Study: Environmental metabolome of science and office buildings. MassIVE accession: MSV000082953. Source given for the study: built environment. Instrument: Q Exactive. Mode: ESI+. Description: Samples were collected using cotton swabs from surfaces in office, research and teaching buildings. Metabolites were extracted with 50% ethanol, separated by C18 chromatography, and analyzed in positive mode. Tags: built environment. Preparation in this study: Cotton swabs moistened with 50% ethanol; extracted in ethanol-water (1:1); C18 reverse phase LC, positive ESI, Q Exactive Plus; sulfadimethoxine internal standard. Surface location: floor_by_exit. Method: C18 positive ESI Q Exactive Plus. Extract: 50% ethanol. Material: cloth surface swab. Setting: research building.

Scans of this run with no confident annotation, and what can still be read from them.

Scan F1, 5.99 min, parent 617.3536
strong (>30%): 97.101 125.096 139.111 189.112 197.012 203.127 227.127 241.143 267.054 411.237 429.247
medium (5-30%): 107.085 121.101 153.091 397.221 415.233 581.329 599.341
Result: Tentative composition C31H53O12+.
Fragment ions: 97.101: C7H13+; 107.085: C8H11+; 121.101: C9H13+; 125.096: C8H13O+; 139.111: C9H15O+; 153.091: C9H13O2+; 189.112: C9H17O4+; 203.127: C10H19O4+; 227.127: C12H19O4+; 241.143: C13H21O4+; 397.221: C21H33O7+; 411.237: C22H35O7+; 415.233: C21H35O8+; 429.247: C22H37O8+; 599.341: C31H51O11+

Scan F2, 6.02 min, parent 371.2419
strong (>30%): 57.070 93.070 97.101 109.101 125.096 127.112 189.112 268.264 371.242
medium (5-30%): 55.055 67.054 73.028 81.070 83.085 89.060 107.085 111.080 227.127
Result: Tentative composition C20H35O6+. (p = 0.88).
Fragment ions: 55.055: C4H7+; 57.070: C4H9+; 67.054: C5H7+; 73.028: C3H5O2+; 81.070: C6H9+; 83.085: C6H11+; 89.060: C4H9O2+; 93.070: C7H9+; 97.101: C7H13+; 107.085: C8H11+; 109.101: C8H13+; 111.080: C7H11O+; 125.096: C8H13O+; 127.112: C8H15O+; 189.112: C9H17O4+; 227.127: C12H19O4+; 371.242: precursor

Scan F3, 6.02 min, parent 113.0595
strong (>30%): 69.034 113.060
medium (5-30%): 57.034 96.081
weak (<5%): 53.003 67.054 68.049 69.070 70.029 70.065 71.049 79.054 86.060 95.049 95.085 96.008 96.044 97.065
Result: [M+H-H2O]+ of C6H10O3; best candidate, uncertain: (Hydroxyethyl)methacrylate, C=C(C)C(=O)OCCO. (p = 0.66).
Fragment ions: 57.034: C3H5O+; 67.054: C5H7+; 69.034: C4H5O+; 69.070: C5H9+; 71.049: C4H7O+; 113.060: precursor
Ranked candidates for C6H10O3 [M+H-H2O]+: 0.66 (Hydroxyethyl)methacrylate, C=C(C)C(=O)OCCO; 0.34 something else

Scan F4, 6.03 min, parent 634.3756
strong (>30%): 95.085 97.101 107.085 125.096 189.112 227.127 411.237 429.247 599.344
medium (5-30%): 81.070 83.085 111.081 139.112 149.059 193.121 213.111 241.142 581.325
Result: Tentative composition C31H56NO12+.
Fragment ions: 81.070: C6H9+; 83.085: C6H11+; 95.085: C7H11+; 97.101: C7H13+; 107.085: C8H11+; 111.081: C7H11O+; 125.096: C8H13O+; 139.112: C9H15O+; 149.059: C9H9O2+; 189.112: C9H17O4+; 213.111: C11H17O4+; 227.127: C12H19O4+; 411.237: C22H35O7+; 429.247: C22H37O8+; 599.344: C31H51O11+

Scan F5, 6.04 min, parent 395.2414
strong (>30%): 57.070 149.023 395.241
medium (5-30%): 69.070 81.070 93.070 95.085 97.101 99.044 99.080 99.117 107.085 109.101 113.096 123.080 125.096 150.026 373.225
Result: Formula candidates: C22H35O6+ 0.40. Low-mass fragments fit 125.096 C8H13O+, 123.080 C8H11O+, 113.096 C7H13O+, 109.101 C8H13+, 107.085 C8H11+, 99.117 C7H15+, 99.080 C6H11O+, 99.044 C5H7O2+, 97.101 C7H13+, 95.085 C7H11+, 93.070 C7H9+, 81.070 C6H9+, 69.070 C5H9+, 57.070 C4H9+.

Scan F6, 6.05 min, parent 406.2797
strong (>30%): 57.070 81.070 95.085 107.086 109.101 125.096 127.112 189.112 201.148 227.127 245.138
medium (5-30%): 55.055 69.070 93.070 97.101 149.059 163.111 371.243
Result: C20H40NO7+; most likely C20H36O7 as [M+NH4]+. No structure assigned. Another ion of the same compound would help confirm this. (p = 0.85).
Fragment ions: 55.055: C4H7+; 57.070: C4H9+; 69.070: C5H9+; 81.070: C6H9+; 93.070: C7H9+; 95.085: C7H11+; 97.101: C7H13+; 107.086: C8H11+; 109.101: C8H13+; 125.096: C8H13O+; 127.112: C8H15O+; 149.059: C9H9O2+; 163.111: C11H15O+; 189.112: C9H17O4+; 201.148: C11H21O3+; 245.138: C12H21O5+; 371.243: C20H35O6+

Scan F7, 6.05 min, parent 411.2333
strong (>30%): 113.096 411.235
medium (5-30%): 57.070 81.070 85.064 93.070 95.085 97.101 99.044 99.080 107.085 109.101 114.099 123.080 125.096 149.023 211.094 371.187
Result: C20H36NaO7+; most likely C20H36O7 as [M+Na]+. No structure assigned. A better scan would help confirm this. (p = 0.80).
Fragment ions: 57.070: C4H9+; 81.070: C6H9+; 85.064: C5H9O+; 93.070: C7H9+; 95.085: C7H11+; 97.101: C7H13+; 99.044: C5H7O2+; 99.080: C6H11O+; 107.085: C8H11+; 109.101: C8H13+; 113.096: C7H13O+; 123.080: C8H11O+; 125.096: C8H13O+; 149.023: C8H5O3+; 211.094: C9H16NaO4+; 411.235: precursor

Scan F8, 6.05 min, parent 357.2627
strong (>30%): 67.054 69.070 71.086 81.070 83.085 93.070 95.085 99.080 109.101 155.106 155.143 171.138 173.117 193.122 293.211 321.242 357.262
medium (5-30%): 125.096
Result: Tentative composition C20H37O5+. (p = 0.72).
Fragment ions: 67.054: C5H7+; 69.070: C5H9+; 71.086: C5H11+; 81.070: C6H9+; 83.085: C6H11+; 93.070: C7H9+; 95.085: C7H11+; 99.080: C6H11O+; 109.101: C8H13+; 125.096: C8H13O+; 155.106: C9H15O2+; 155.143: C10H19O+; 171.138: C10H19O2+; 173.117: C9H17O3+; 193.122: C12H17O2+; 293.211: C18H29O3+; 321.242: C20H33O3+; 357.262: precursor
